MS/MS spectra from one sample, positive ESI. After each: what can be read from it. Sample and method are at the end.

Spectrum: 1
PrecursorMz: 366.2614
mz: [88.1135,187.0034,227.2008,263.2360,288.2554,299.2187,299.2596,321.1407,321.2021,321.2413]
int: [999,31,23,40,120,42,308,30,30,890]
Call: Tentative composition C21H36NO4+. A better scan would help confirm this. (p = 0.75). Eluted at 1.0 min.
Assigned peaks: m/z 299.2596 C18H35O3+ (C3HNO lost); m/z 321.2413 C20H33O3+ (CH3NO lost)

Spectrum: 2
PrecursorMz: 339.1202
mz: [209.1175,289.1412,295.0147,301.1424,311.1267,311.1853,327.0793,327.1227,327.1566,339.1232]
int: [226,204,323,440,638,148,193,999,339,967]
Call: Tentative composition C18H20NaO5+. Eluted at 0.5 min.

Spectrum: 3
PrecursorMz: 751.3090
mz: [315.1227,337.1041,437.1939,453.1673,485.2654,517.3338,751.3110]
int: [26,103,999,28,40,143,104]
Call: Tentative formulas, best first: C37H52O14P+ (score 0.13, explains 96%). Eluted at 0.7 min.

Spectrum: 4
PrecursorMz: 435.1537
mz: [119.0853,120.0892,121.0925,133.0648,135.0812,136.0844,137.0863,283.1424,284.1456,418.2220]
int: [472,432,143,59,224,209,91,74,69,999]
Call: Low-mass fragments fit 135.0812 C9H11O+, 119.0853 C9H11+. Eluted at 0.8 min.

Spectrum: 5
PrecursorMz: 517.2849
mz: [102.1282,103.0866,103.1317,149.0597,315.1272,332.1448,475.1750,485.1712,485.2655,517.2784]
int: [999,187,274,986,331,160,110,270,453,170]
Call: Low-mass fragments fit 103.0866 C4H11N2O+, 102.1282 C6H16N+. Eluted at 0.7 min.

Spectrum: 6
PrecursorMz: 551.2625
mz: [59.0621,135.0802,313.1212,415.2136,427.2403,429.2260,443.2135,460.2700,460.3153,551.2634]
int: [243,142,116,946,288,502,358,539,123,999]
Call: No confident match or formula. Eluted at 0.8 min.

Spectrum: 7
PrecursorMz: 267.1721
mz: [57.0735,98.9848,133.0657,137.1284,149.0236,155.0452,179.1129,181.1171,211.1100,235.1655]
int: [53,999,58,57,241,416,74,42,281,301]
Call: Likely Tributyl phosphate, CCCCOP(=O)(OCCCC)OCCCC (C12H27O4P, [M+H]+). Class: Organic phosphoric acids and derivatives. A better scan would help confirm this. (p = 0.82). Eluted at 1.1 min.
Candidates for C12H27O4P [M+H]+, with the chance of each: 82% Tributyl phosphate, CCCCOP(=O)(OCCCC)OCCCC; 18% other
Assigned peaks: m/z 98.9848 H4O4P+ (C12H24 lost); m/z 211.1100 C8H20O4P+ (piece *OP(=O)(OCCCC)OCCCC)

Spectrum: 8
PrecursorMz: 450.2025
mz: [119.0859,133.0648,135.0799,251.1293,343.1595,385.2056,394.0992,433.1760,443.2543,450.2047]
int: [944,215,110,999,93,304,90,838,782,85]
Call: Tentative formulas, best first: C25H28N3O5+ (score 0.76, explains 60%); C20H33N3NaO5S+ (score 0.10, explains 72%). Under C25H28N3O5+: peaks explained: 433.1760 C25H25N2O5+, 251.1293 C14H19O4+, 135.0799 C9H11O+, 133.0648 C9H9O+, 119.0859 C9H11+. Mass differences fit NH3 to 433.1760. Eluted at 0.9 min.

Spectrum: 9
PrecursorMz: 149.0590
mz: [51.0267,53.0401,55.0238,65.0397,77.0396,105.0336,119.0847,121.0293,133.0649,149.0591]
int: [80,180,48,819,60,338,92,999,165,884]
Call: Tentative formulas, best first: C9H9O2+ (score 0.75, explains 54%). Under C9H9O2+: assigned ions: 121.0293 C7H5O2+, 105.0336 C7H5O+, 77.0396 C6H5+, 65.0397 C5H5+. Eluted at 0.7 min.

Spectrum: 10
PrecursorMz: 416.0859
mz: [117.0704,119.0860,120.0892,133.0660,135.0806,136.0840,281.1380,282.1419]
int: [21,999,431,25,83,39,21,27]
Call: Tentative formulas, best first: C15H19N3O9P+ (score 0.14, explains 92%). Low-mass fragments fit 119.0860 C9H11+. Eluted at 0.6 min.

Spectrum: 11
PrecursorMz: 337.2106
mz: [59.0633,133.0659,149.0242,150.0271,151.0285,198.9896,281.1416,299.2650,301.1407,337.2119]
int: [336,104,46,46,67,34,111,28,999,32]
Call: Reads as metal adduct ion. (p = 0.54). Eluted at 0.9 min.

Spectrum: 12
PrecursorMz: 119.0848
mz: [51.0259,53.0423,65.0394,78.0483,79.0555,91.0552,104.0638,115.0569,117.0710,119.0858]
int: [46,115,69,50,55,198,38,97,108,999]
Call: Tentative composition C9H11+. Possibly formed in the source. Eluted at 0.6 min.

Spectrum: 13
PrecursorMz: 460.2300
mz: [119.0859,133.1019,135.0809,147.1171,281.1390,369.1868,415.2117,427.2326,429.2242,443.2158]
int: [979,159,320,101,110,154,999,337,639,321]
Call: Likely formula C25H30O7 ([M+NH4]+, ion C25H34NO7+). (p = 0.88). Eluted at 0.8 min.
Assigned peaks: m/z 119.0859 C9H11+; m/z 133.1019 C10H13+; m/z 135.0809 C9H11O+; m/z 147.1171 C11H15+; m/z 281.1390 C15H21O5+ (C10H13NO2 lost); m/z 415.2117 C24H31O6+ (CH3NO lost)

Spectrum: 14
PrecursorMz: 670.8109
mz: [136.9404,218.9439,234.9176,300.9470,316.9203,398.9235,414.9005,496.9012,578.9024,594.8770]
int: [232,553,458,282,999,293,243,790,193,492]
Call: Reads as inorganic or metal-containing ion. (p = 0.80). Eluted at 0.4 min.

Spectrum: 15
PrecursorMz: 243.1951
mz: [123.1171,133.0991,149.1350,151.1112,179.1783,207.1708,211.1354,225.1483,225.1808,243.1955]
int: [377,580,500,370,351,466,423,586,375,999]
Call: Tentative composition C14H27O3+. Eluted at 0.5 min.

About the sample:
Run type: pooled QC
Project: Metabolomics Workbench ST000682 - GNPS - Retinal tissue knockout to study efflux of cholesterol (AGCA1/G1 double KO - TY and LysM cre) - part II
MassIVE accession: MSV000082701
